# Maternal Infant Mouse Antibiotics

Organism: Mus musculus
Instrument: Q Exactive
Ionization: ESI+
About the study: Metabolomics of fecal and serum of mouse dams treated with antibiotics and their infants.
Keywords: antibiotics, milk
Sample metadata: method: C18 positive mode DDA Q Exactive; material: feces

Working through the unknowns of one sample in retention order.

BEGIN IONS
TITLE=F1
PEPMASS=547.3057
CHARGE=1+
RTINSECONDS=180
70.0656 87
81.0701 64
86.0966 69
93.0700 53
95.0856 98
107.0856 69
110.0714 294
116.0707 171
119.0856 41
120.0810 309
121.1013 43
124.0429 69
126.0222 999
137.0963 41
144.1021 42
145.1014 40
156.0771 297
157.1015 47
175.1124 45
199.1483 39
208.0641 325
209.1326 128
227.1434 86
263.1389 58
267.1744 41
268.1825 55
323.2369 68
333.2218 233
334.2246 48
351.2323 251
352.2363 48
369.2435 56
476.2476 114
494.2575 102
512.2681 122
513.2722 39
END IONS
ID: Losses from the precursor: H2O + NH3 to 512.2681. Ion formula probably C26H47N2O8S+.
Ranked candidates for C26H43NO8S [M+NH4]+: CC(C=CC(=O)NCCS(=O)(=O)O)C1CCC2C3C(O)C(O)C4CC(O)CCC4(C)C3CC(O)C12C (14%) | something else (86%)

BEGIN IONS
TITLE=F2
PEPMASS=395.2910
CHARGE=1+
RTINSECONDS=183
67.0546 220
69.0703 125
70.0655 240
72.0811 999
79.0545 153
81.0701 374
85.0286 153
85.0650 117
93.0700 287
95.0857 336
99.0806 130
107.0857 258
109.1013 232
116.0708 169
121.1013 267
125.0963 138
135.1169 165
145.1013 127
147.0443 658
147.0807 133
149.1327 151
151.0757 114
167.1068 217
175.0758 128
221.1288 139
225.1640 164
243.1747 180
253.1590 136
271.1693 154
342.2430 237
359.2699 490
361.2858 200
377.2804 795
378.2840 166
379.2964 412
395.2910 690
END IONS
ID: Losses from the precursor: H2O to 377.2804, 2 H2O to 359.2699. Peaks explained: 377.2804 C22H37N2O3+, 72.0811 C4H10N+. Likely formula C22H38N2O4 ([M+H]+, ion C22H39N2O4+).

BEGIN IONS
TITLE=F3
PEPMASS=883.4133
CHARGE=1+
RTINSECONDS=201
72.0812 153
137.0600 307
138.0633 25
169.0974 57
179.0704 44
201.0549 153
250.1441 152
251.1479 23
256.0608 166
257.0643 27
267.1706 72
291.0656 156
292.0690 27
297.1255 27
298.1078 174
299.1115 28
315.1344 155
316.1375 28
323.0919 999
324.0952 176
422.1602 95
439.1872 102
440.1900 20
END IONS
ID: By mass alone: 169.0974 C8H13N2O2+, 137.0600 C8H9O2+, 72.0812 C4H10N+.

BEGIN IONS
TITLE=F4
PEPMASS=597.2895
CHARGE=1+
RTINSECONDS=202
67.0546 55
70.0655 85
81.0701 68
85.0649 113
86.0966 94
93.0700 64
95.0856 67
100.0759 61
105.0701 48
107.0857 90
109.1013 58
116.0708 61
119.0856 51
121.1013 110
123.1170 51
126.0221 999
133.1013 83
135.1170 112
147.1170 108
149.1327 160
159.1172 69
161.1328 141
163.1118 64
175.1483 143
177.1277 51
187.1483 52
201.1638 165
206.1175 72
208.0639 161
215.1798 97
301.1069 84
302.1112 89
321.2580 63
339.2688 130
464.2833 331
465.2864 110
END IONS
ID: [M+NH4]+ of C26H45NO9S2; probably Taurochenodeoxycholic acid 3-sulfate, CC(CCC(=O)NCCS(=O)(=O)O)C1CCC2C3C(O)CC4CC(OS(=O)(=O)O)CCC4(C)C3CCC12C or a near isomer. Class: Steroids and steroid derivatives.
Ranked candidates for C26H45NO9S2 [M+NH4]+: Taurochenodeoxycholic acid 3-sulfate, CC(CCC(=O)NCCS(=O)(=O)O)C1CCC2C3C(O)CC4CC(OS(=O)(=O)O)CCC4(C)C3CCC12C (37%) | Taurochenodeoxycholic acid 7-sulfate, CC(CCC(=O)NCCS(=O)(=O)O)C1CCC2C3C(OS(=O)(=O)O)CC4CC(O)CCC4(C)C3CCC12C (13%) | taurodeoxycholic acid 3-sulfate, CC(CCC(=O)NCCS(=O)(=O)O)C1CCC2C3CCC4CC(OS(=O)(=O)O)CCC4(C)C3CC(O)C12C (5%) | something else (45%)

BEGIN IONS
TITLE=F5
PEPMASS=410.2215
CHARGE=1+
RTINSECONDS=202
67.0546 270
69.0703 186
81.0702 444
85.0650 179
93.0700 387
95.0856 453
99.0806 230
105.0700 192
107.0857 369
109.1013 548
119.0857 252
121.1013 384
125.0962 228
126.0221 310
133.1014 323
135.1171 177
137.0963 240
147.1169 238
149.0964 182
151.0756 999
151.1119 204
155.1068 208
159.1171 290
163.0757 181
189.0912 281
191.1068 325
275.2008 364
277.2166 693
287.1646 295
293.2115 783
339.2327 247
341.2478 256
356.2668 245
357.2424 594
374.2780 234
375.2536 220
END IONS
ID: Ion formula probably C18H36NO7S+. This scan alone may not settle the call.

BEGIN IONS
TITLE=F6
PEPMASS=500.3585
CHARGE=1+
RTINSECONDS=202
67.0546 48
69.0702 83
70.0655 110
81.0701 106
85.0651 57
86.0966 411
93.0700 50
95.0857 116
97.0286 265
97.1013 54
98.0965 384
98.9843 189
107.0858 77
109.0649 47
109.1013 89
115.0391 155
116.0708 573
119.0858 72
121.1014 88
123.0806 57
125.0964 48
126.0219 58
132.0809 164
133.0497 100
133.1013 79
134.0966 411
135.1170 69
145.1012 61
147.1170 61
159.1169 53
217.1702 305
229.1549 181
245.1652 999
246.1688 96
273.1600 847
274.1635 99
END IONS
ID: Composition C27H50NO7+; not identified further. Class: Steroids and steroid derivatives. This scan alone may not settle the call.

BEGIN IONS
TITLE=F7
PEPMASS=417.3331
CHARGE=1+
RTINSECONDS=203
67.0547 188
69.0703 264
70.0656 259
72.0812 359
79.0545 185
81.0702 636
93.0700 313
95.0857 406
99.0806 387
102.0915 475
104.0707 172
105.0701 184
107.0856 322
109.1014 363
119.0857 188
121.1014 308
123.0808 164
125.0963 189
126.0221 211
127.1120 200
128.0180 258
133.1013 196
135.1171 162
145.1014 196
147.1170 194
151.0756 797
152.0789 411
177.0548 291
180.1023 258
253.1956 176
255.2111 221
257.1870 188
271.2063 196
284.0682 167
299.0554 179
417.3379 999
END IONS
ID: By mass alone: 151.0756 C9H11O2+, 102.0915 C5H12NO+, 81.0702 C6H9+. Tentative formulas, best first: C22H45N2O5+ (92% of fragment height).

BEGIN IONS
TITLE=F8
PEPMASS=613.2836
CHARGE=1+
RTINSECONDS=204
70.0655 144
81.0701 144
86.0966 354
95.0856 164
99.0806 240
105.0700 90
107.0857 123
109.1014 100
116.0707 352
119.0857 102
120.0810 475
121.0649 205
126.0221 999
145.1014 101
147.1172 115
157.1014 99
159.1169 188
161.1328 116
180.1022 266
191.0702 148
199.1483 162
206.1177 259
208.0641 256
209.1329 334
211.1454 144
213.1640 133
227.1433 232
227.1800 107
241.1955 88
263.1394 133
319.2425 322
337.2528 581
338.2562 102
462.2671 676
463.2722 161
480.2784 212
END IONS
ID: Tentatively 3-Sulfocholyltaurine, CC(CCC(=O)NCCS(=O)(=O)O)C1CCC2C3C(O)CC4CC(OS(=O)(=O)O)CCC4(C)C3CC(O)C12C or a related isomer (C26H45NO10S2, [M+NH4]+).

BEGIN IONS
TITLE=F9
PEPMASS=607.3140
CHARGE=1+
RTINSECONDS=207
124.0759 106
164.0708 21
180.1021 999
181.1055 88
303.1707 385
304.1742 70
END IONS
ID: Assigned ions: 303.1707 C17H23N2O3+, 180.1021 C10H14NO2+, 124.0759 C7H10NO+. Ion formula probably C33H43N4O7+. Class: Tetrapyrroles and derivatives.

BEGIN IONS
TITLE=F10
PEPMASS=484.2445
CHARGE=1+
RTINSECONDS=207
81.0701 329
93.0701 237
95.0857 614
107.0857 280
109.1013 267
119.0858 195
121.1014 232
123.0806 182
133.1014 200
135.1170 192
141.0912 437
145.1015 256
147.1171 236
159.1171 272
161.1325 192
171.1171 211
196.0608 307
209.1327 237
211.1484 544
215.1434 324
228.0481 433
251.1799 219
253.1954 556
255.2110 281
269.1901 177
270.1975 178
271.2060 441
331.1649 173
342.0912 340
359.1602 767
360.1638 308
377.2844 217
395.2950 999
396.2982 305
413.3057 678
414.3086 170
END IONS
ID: Composition C26H34N3O6+; not identified further. Class: Tetrapyrroles and derivatives. This scan alone may not settle the call.

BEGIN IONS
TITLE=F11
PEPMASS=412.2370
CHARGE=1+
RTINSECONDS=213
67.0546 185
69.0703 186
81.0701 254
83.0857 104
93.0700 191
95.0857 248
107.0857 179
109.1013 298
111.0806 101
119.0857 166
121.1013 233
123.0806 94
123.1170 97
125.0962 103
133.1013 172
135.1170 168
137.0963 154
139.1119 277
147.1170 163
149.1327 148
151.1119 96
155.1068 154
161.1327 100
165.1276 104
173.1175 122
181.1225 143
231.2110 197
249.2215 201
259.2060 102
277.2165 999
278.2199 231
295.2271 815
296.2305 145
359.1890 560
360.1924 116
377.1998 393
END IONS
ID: Losses from the precursor: H2O + NH3 to 377.1998. Likely formula C18H34O7S ([M+NH4]+, ion C18H38NO7S+).

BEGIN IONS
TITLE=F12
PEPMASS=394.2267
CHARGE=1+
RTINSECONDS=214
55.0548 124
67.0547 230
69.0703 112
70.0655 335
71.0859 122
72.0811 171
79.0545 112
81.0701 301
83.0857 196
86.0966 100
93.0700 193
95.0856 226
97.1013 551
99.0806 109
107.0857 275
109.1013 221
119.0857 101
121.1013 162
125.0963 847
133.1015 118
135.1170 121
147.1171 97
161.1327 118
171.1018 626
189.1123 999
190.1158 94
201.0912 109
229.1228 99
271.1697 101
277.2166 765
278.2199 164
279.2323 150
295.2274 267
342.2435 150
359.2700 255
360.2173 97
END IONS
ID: Composition C18H36NO6S+; not identified further. This scan alone may not settle the call.

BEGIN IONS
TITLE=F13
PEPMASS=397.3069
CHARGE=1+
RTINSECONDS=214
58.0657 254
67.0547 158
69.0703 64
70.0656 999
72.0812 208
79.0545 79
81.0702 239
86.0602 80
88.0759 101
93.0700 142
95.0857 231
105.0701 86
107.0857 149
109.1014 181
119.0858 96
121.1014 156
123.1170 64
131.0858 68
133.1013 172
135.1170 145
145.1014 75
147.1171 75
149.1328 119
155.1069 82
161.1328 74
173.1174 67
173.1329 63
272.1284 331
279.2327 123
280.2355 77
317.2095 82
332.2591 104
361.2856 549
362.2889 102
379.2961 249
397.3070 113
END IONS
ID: Losses from the precursor: H2O to 379.2961, 2 H2O to 361.2856. Main product ions: 361.2856 C22H37N2O2+, 70.0656 C4H8N+, 58.0657 C3H8N+. Likely formula C22H40N2O4 ([M+H]+, ion C22H41N2O4+).

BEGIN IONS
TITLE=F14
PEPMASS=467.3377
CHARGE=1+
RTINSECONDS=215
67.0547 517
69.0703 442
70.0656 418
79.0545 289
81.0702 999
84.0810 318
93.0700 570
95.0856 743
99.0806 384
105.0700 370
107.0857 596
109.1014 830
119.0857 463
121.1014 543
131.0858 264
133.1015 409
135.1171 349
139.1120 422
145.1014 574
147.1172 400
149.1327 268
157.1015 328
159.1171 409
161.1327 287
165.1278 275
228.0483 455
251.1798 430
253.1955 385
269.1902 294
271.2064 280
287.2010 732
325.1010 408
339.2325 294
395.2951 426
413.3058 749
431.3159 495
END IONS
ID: Losses from the precursor: 2 H2O to 431.3159, 3 H2O to 413.3058. By mass alone: 109.1014 C8H13+, 95.0856 C7H11+, 81.0702 C6H9+.

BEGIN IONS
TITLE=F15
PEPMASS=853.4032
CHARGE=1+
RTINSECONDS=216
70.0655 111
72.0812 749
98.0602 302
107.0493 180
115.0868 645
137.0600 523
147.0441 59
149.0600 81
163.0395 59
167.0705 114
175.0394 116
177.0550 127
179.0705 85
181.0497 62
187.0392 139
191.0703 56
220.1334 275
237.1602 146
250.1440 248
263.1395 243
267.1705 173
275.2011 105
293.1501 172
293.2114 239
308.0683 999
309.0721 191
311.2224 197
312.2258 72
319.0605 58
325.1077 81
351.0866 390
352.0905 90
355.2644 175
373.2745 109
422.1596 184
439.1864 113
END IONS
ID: By mass alone: 137.0600 C8H9O2+, 115.0868 C5H11N2O+, 72.0812 C4H10N+.
